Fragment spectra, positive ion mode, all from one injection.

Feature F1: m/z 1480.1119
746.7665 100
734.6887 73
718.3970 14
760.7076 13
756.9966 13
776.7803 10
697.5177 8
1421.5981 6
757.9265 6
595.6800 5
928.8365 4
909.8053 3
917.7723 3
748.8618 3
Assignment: Best ion formula, uncertain: C84H157N2O14P2+. Another ion of the same compound would help confirm this. Some main peaks are unassigned, so the spectrum may be mixed. RT = 22.1 min

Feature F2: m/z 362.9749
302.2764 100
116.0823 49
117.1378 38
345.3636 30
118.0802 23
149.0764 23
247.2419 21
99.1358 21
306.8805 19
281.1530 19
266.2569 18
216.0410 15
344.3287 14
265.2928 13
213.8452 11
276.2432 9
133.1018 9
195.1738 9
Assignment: Fragments with one fitting formula: 133.1018 C10H13+, 116.0823 C4H10N3O+. RT = 6.4 min

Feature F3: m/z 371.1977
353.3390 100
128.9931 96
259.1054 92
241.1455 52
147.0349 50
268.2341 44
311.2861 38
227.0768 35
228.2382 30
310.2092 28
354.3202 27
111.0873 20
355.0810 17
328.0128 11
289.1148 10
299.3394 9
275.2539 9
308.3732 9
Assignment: Best ion formula, uncertain: C21H27N2O4+. Some main peaks are unassigned, so the spectrum may be mixed. RT = 5.8 min

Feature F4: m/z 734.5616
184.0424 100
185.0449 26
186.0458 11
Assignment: Tentative formulas, best first: C40H82NO6P2+, score 0.09. RT = 18.5 min

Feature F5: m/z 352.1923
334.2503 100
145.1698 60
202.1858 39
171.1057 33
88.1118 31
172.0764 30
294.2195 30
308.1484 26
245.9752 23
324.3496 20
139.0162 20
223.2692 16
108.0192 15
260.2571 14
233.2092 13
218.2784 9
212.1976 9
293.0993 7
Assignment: Fragments with one fitting formula: 108.0192 C4H2N3O+, 88.1118 C5H14N+. RT = 4.1 min

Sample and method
Organism or sample type: Homo sapiens
MS platform: LTQ Orbitrap Velos
Preparation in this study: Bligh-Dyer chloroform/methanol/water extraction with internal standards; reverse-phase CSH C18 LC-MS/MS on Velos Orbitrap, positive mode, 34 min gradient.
Strain: HEK293T
Treatment: viral protein NSP10 plasmid
Time: 48 h
Material: cells
Project: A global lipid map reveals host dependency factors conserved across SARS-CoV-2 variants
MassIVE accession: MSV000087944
